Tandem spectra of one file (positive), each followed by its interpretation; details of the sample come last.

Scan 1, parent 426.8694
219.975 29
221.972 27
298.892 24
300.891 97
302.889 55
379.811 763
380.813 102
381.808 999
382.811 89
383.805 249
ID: Likely inorganic or metal-containing ion. (p = 0.80). Elutes at 4.0 min.

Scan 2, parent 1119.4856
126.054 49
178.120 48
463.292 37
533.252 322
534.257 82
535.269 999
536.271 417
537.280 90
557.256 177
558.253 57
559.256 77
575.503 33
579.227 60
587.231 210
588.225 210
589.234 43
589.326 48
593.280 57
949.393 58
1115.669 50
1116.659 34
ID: Ion formula probably C66H64N8NaO8+. This ion alone may not settle the call. Much of the strong signal is not assigned to this ion. Elutes at 10.3 min.

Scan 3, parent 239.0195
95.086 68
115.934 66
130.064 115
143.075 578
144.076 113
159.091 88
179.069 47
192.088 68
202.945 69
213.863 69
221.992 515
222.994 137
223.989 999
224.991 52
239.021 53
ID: Precursor loses NH3 to 221.992. Ion C10H12BrN2+, likely [M+H]+ of C10H11BrN2; structure open. Elutes at 3.2 min.

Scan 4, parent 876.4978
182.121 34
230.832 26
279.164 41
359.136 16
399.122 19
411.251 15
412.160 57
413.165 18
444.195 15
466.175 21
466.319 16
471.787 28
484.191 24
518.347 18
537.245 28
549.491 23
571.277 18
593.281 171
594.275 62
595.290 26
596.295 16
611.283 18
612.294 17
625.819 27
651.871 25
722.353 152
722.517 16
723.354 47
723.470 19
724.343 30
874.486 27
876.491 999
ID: Ion C46H71N5NaO8S+, likely [M+Na]+ of C46H71N5O8S; structure open. This ion alone may not settle the call. (p = 0.74). Elutes at 8.3 min.

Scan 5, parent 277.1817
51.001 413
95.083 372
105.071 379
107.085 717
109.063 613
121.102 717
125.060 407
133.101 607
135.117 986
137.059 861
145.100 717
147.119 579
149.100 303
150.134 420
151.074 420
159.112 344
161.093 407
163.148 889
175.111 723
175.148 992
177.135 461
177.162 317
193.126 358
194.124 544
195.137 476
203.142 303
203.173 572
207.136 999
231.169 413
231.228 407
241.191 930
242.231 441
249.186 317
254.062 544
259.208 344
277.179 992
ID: Precursor loses CO to 249.186. Main product ions: 207.136 C13H19O2+, 175.148 C13H19+. Ion formula probably C17H25O3+. (p = 0.53). Elutes at 8.4 min.

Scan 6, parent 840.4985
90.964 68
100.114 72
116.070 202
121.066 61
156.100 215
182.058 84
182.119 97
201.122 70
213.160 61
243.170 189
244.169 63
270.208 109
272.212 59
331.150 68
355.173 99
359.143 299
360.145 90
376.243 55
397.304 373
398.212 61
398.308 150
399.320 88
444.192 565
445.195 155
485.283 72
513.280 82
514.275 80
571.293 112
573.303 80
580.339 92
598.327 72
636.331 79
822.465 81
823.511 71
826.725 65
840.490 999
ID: Peaks explained: 571.293 C30H43N4O5S+, 243.170 C12H23N2O3+, 116.070 C5H10NO2+. Tentatively Apratoxin A, CCC(C)C1C(=O)N2CCCC2C(=O)OC(C(C)(C)C)CC(C)CC(O)C(C)C2=NC(C=C(C)C(=O)NC(Cc3ccc(OC)cc3)C(=O)N(C)C(C)C(=O)N1C)CS2 or a related isomer (C45H69N5O8S, [M+H]+). (p = 0.69). Elutes at 7.7 min.
Ranked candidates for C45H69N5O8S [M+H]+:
- Apratoxin A, CCC(C)C1C(=O)N2CCCC2C(=O)OC(C(C)(C)C)CC(C)CC(O)C(C)C2=NC(C=C(C)C(=O)NC(Cc3ccc(OC)cc3)C(=O)N(C)C(C)C(=O)N1C)CS2, p=69%
- not listed, p=31%

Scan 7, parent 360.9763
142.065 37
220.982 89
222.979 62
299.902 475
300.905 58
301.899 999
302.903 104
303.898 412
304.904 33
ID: Likely inorganic or metal-containing ion. (p = 0.80). Elutes at 3.8 min.

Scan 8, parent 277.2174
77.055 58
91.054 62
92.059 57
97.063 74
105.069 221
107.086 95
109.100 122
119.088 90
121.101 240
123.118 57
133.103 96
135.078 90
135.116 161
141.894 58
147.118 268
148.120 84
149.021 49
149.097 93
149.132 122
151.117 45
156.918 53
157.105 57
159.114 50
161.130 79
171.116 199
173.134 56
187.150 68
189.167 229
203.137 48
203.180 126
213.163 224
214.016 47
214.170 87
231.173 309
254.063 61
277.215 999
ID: Ion formula probably C18H29O2+. (p = 0.80). Elutes at 9.5 min.

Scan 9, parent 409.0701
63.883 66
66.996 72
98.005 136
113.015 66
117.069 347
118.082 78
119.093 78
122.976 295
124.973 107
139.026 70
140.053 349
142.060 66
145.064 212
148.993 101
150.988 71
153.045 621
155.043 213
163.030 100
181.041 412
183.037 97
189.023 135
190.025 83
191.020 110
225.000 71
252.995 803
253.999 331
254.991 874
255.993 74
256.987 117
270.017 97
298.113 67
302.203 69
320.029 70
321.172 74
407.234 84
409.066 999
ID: Assigned ions: 145.064 C10H9O+, 140.053 C7H10NS+, 117.069 C9H9+. Ion formula probably C17H24Cl3N2OS+. (p = 0.78). Elutes at 7.5 min.

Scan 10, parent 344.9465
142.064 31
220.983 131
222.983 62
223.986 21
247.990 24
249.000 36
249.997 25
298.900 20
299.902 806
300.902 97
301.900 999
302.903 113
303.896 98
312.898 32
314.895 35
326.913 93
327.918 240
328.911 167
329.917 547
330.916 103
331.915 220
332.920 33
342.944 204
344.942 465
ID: Likely inorganic or metal-containing ion. (p = 0.80). Elutes at 3.9 min.

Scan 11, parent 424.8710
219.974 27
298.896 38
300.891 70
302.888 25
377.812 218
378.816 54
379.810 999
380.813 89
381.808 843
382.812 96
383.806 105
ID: Likely inorganic or metal-containing ion. (p = 0.80). Elutes at 3.9 min.

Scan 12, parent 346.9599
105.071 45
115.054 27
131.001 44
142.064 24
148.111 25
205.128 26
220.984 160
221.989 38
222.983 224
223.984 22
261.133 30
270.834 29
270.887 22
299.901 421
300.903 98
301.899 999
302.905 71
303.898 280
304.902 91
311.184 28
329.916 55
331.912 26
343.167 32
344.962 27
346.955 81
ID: Likely inorganic or metal-containing ion. (p = 0.80). Elutes at 3.7 min.

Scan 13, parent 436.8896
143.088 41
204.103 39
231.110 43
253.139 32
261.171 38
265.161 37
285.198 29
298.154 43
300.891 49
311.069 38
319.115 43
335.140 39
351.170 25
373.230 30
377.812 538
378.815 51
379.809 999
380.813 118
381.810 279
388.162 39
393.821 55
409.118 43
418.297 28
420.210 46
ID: Likely inorganic or metal-containing ion. (p = 0.80). Elutes at 4.1 min.

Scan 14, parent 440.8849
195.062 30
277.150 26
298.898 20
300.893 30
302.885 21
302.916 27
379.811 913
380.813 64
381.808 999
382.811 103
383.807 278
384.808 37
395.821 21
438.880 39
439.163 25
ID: Likely inorganic or metal-containing ion. (p = 0.80). Elutes at 4.0 min.

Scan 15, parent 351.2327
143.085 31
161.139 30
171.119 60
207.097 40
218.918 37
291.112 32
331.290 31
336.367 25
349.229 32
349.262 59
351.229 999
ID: Ion formula probably C22H32NaO2+. This ion alone may not settle the call. Elutes at 9.4 min.

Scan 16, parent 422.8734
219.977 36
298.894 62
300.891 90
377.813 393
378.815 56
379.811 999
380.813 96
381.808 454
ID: Precursor loses C2H7N to 377.813. Ion formula probably C12H14Br3N2+. Much of the strong signal is not assigned to this ion. Elutes at 4.0 min.

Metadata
Sample origin: Cyanobacteria
MS platform: maXis
Study design: A crude extract library of field-collected marine cyanobacteria from Panama and the Red Sea, profiled by LC-MS/MS for natural product discovery. Each run is a different field collection, with no designed comparison between groups.
Preparation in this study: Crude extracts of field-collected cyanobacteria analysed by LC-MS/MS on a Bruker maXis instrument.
Material: field-collected marine cyanobacteria crude extract
Method: maXis LC-MS/MS
Project: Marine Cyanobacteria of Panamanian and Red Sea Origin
